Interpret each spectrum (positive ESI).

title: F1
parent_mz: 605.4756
    peak_mz=605.475, height=1.00, assignment=C35H66NaO6+ precursor
    peak_mz=495.441, height=0.14
    peak_mz=327.255, height=0.07, assignment=C19H35O4+
    peak_mz=299.219, height=0.06, assignment=C15H32NaO4+
    peak_mz=383.314, height=0.05
    peak_mz=355.285, height=0.05, assignment=C21H39O4+
    peak_mz=517.423, height=0.05
    peak_mz=496.441, height=0.04
    peak_mz=183.177, height=0.04
    peak_mz=349.233, height=0.03, assignment=C19H34NaO4+
    peak_mz=384.318, height=0.03
    peak_mz=321.206, height=0.03, assignment=C19H29O4+
    peak_mz=109.102, height=0.03, assignment=C8H13+
    peak_mz=155.143, height=0.02, assignment=C10H19O+
Assignment: Tentative composition C35H66NaO6+. It comes off at 564 s.

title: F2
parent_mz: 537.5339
    peak_mz=282.279, height=1.00, assignment=C18H36NO+
    peak_mz=299.305, height=0.26, assignment=C18H39N2O+
    peak_mz=283.284, height=0.24
    peak_mz=281.296, height=0.13, assignment=C18H37N2+
    peak_mz=300.313, height=0.05
    peak_mz=537.529, height=0.04
    peak_mz=254.246, height=0.03
    peak_mz=284.289, height=0.03
    peak_mz=281.259, height=0.02
Assignment: [M+H]+ of C34H68N2O2; a weak lead is N-[2-(hexadecanoylamino)ethyl]hexadecanamide, CCCCCCCCCCCCCCCC(=O)NCCNC(=O)CCCCCCCCCCCCCCC or something close to it. Likely class: Fatty Acyls. It comes off at 691 s.
Chance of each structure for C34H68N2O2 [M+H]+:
- N-[2-(hexadecanoylamino)ethyl]hexadecanamide, CCCCCCCCCCCCCCCC(=O)NCCNC(=O)CCCCCCCCCCCCCCC (68%)
- not listed (32%)

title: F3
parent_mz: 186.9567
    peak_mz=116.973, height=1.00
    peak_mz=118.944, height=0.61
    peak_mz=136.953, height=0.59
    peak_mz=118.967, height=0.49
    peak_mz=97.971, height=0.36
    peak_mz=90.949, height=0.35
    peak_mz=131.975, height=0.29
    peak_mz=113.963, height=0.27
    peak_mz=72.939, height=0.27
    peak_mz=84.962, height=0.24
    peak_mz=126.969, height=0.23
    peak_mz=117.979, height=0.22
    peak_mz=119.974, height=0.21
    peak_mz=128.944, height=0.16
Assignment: Likely inorganic or metal-containing ion. It comes off at 743 s.

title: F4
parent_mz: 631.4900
    peak_mz=631.491, height=1.00, assignment=C37H68NaO6+ precursor
    peak_mz=327.254, height=0.18, assignment=C19H35O4+
    peak_mz=495.439, height=0.11
    peak_mz=383.311, height=0.08, assignment=C21H44NaO4+
    peak_mz=521.457, height=0.06
    peak_mz=349.233, height=0.06
    peak_mz=493.439, height=0.06
    peak_mz=465.395, height=0.06
    peak_mz=496.446, height=0.05
    peak_mz=543.446, height=0.04
    peak_mz=438.374, height=0.04
    peak_mz=515.410, height=0.04, assignment=C31H56NaO4+
Assignment: Tentative composition C37H68NaO6+. It comes off at 534 s.

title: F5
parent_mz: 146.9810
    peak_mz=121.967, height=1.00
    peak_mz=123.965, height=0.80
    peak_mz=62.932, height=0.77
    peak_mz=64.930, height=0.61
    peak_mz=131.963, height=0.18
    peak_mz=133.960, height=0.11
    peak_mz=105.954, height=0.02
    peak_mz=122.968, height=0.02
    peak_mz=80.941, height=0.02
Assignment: Likely inorganic or metal-containing ion. It comes off at 728 s.

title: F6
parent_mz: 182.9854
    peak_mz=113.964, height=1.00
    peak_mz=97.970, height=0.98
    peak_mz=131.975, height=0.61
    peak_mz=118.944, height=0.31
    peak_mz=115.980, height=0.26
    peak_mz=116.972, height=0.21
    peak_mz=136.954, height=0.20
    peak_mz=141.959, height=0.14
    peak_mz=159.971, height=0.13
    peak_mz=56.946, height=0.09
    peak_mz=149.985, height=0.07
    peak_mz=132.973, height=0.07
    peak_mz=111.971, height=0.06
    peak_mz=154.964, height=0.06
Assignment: Likely inorganic or metal-containing ion. It comes off at 745 s.

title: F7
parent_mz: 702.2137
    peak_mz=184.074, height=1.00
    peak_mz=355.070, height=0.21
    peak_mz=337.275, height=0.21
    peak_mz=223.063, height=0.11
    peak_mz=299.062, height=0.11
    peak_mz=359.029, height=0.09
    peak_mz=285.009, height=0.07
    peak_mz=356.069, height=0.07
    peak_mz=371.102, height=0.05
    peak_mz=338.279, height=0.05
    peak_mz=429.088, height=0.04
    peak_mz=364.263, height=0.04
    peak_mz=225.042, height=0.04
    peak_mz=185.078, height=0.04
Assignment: Likely siloxane background ion. It comes off at 579 s.

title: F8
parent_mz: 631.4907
    peak_mz=631.491, height=1.00, assignment=C37H68NaO6+ precursor
    peak_mz=327.253, height=0.13
    peak_mz=495.440, height=0.08
    peak_mz=521.458, height=0.07, assignment=C33H61O4+
    peak_mz=543.436, height=0.05, assignment=C33H60NaO4+
    peak_mz=409.331, height=0.05
    peak_mz=349.234, height=0.04, assignment=C19H34NaO4+
    peak_mz=355.286, height=0.04, assignment=C21H39O4+
    peak_mz=299.221, height=0.04
    peak_mz=522.461, height=0.03
    peak_mz=411.351, height=0.03
    peak_mz=328.261, height=0.03
    peak_mz=183.174, height=0.03, assignment=C12H23O+
    peak_mz=410.339, height=0.03
Assignment: Tentative composition C37H68NaO6+. The call may need more than this one scan. It comes off at 558 s.

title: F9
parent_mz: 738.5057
    peak_mz=601.519, height=1.00, assignment=C37H70NaO4+
    peak_mz=602.522, height=0.23
    peak_mz=599.504, height=0.11, assignment=C37H68NaO4+
    peak_mz=738.502, height=0.08, assignment=C39H74NNaO8P+ precursor
    peak_mz=164.009, height=0.07, assignment=C2H8NNaO4P+
    peak_mz=575.504, height=0.06
    peak_mz=265.254, height=0.05, assignment=C18H33O+
    peak_mz=597.486, height=0.05, assignment=C37H66NaO4+
    peak_mz=337.273, height=0.03
    peak_mz=600.504, height=0.03
    peak_mz=576.508, height=0.03
    peak_mz=695.458, height=0.03
    peak_mz=95.087, height=0.03
    peak_mz=263.238, height=0.03
Assignment: Likely formula C39H74NO8P ([M+Na]+, ion C39H74NNaO8P+). Likely class: Glycerophospholipids. It comes off at 521 s.

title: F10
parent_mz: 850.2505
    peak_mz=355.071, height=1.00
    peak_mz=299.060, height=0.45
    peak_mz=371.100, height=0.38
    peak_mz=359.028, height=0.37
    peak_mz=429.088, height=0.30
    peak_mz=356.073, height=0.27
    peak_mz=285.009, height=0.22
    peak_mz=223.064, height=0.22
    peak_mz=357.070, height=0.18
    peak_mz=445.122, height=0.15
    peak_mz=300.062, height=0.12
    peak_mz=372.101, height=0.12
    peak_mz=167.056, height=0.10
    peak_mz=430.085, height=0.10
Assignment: Likely siloxane background ion. It comes off at 633 s.

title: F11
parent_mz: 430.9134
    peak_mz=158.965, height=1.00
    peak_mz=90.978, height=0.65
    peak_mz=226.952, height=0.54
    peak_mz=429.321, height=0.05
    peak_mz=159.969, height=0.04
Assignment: Likely inorganic or metal-containing ion. It comes off at 729 s.

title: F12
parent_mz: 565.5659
    peak_mz=310.312, height=1.00, assignment=C20H40NO+
    peak_mz=282.279, height=0.93, assignment=C18H36NO+
    peak_mz=299.306, height=0.25, assignment=C18H39N2O+
    peak_mz=327.337, height=0.24, assignment=C20H43N2O+
    peak_mz=283.283, height=0.22
    peak_mz=311.315, height=0.21
    peak_mz=309.327, height=0.19, assignment=C20H41N2+
    peak_mz=565.564, height=0.09, assignment=C36H73N2O2+ precursor
    peak_mz=281.296, height=0.09, assignment=C18H37N2+
    peak_mz=300.308, height=0.08
    peak_mz=328.340, height=0.05
    peak_mz=282.214, height=0.04
    peak_mz=298.344, height=0.03
Assignment: [M+H]+ of C36H72N2O2; probably N-[2-(hexadecanoylamino)ethyl]octadecanamide, CCCCCCCCCCCCCCCCCC(=O)NCCNC(=O)CCCCCCCCCCCCCCC or a near isomer. Likely class: Fatty Acyls. It comes off at 595 s.
Chance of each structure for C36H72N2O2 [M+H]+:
- N-[2-(hexadecanoylamino)ethyl]octadecanamide, CCCCCCCCCCCCCCCCCC(=O)NCCNC(=O)CCCCCCCCCCCCCCC (73%)
- not listed (27%)

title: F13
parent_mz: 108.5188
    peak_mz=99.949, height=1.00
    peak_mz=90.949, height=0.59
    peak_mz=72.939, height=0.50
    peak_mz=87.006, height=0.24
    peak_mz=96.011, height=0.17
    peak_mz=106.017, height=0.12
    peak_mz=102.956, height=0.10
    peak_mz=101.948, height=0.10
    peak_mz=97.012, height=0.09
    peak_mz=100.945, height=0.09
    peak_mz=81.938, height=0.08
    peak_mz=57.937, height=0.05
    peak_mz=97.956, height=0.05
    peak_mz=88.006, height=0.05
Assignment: Likely inorganic or metal-containing ion. It comes off at 738 s.

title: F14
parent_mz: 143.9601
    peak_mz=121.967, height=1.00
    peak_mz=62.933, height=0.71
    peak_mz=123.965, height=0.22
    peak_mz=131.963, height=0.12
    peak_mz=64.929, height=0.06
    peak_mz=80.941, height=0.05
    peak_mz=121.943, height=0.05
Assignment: Likely inorganic or metal-containing ion. It comes off at 623 s.

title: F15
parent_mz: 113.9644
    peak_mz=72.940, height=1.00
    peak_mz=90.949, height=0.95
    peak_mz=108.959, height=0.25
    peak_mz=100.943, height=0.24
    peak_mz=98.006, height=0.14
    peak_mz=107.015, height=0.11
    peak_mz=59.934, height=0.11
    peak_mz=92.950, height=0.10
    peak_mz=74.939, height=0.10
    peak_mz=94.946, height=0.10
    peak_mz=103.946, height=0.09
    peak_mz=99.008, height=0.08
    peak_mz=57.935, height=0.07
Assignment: Likely inorganic or metal-containing ion. It comes off at 735 s.

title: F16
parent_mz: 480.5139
    peak_mz=480.515, height=1.00, assignment=C32H66NO+ precursor
    peak_mz=228.233, height=0.04, assignment=C14H30NO+
    peak_mz=256.265, height=0.04, assignment=C16H34NO+
Assignment: Ion formula C32H66NO+; adduct and structure open. It comes off at 625 s.
Chance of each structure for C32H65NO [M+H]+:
- N-octadecyltetradecanamide, CCCCCCCCCCCCCCCCCCNC(=O)CCCCCCCCCCCCC (17%)
- N-hexadecylhexadecanamide, CCCCCCCCCCCCCCCCNC(=O)CCCCCCCCCCCCCCC (6%)
- not listed (77%)

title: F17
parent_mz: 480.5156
    peak_mz=480.514, height=1.00, assignment=C32H66NO+ precursor
    peak_mz=256.264, height=0.12, assignment=C16H34NO+
    peak_mz=228.231, height=0.04, assignment=C14H30NO+
Assignment: Tentative composition C32H66NO+. It comes off at 627 s.
Chance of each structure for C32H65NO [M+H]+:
- N-octadecyltetradecanamide, CCCCCCCCCCCCCCCCCCNC(=O)CCCCCCCCCCCCC (21%)
- N-hexadecylhexadecanamide, CCCCCCCCCCCCCCCCNC(=O)CCCCCCCCCCCCCCC (9%)
- not listed (70%)

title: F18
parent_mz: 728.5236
    peak_mz=184.074, height=1.00
    peak_mz=589.520, height=0.93
    peak_mz=337.276, height=0.47
    peak_mz=146.982, height=0.40, assignment=C2H5NaO4P+
    peak_mz=669.448, height=0.33, assignment=C35H67NaO8P+
    peak_mz=590.520, height=0.30
    peak_mz=728.522, height=0.27, assignment=C38H76NNaO8P+ precursor
    peak_mz=545.457, height=0.15
    peak_mz=599.504, height=0.14
    peak_mz=523.476, height=0.12
    peak_mz=95.087, height=0.11
    peak_mz=338.277, height=0.09
    peak_mz=670.455, height=0.08
    peak_mz=600.506, height=0.08, assignment=C33H72NNaO4P+
Assignment: Tentative composition C38H76NNaO8P+. Likely class: Glycerophospholipids. This scan alone may not settle the call. It comes off at 576 s.

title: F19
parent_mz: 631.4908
    peak_mz=631.491, height=1.00, assignment=C37H68NaO6+ precursor
    peak_mz=327.255, height=0.11, assignment=C19H35O4+
    peak_mz=349.241, height=0.08
    peak_mz=328.259, height=0.07
    peak_mz=109.104, height=0.06
    peak_mz=183.178, height=0.06
    peak_mz=521.454, height=0.06
    peak_mz=355.286, height=0.06, assignment=C21H39O4+
    peak_mz=543.451, height=0.06
Assignment: Tentative composition C37H68NaO6+. It comes off at 589 s.

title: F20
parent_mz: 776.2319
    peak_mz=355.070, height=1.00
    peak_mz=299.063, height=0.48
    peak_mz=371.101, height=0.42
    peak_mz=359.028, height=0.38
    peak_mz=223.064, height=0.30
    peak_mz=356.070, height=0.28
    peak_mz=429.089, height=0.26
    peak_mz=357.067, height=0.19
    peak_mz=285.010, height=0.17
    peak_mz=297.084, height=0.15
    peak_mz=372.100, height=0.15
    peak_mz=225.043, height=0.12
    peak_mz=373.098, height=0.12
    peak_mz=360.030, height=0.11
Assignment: Likely siloxane background ion. It comes off at 607 s.

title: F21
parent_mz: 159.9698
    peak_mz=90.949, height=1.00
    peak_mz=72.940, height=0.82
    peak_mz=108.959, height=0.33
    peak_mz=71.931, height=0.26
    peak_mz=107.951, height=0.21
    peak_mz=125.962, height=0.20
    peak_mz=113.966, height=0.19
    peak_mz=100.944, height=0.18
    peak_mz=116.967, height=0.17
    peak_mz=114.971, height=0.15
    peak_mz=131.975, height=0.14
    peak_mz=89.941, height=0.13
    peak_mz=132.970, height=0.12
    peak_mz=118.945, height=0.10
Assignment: Likely inorganic or metal-containing ion. It comes off at 746 s.

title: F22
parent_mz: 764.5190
    peak_mz=625.519, height=1.00
    peak_mz=164.009, height=0.60, assignment=C2H8NNaO4P+
    peak_mz=626.523, height=0.36
    peak_mz=764.515, height=0.34, assignment=C41H76NNaO8P+ precursor
    peak_mz=623.502, height=0.32
    peak_mz=721.483, height=0.23, assignment=C39H71NaO8P+
    peak_mz=120.968, height=0.22, assignment=C2H2O4P+
    peak_mz=624.513, height=0.18
    peak_mz=601.520, height=0.18
    peak_mz=184.072, height=0.13
    peak_mz=339.290, height=0.13, assignment=C21H39O3+
    peak_mz=722.475, height=0.12, assignment=C38H70NNaO8P+
    peak_mz=265.253, height=0.08, assignment=C18H33O+
    peak_mz=439.226, height=0.07, assignment=C23H36O6P+
Assignment: Ion formula C41H76NNaO8P+; adduct and structure open. Likely class: Glycerophospholipids. It comes off at 525 s.

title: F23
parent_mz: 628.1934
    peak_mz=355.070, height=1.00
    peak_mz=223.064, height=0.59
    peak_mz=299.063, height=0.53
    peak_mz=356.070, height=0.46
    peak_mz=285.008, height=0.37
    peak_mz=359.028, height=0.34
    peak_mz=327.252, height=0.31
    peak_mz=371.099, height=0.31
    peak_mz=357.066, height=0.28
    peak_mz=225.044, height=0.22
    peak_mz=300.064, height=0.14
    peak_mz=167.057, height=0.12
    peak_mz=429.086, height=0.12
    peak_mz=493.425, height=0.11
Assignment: Likely siloxane background ion. It comes off at 548 s.

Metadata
Mass spectrometer: maXis
Study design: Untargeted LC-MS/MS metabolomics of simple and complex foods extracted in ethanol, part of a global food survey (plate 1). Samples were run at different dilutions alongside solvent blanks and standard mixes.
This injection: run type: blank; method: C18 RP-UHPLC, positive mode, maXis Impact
Project: FOOD Project - Plate 1
Tags: Global FoodOmics, plate_1, simple and complex
Accession: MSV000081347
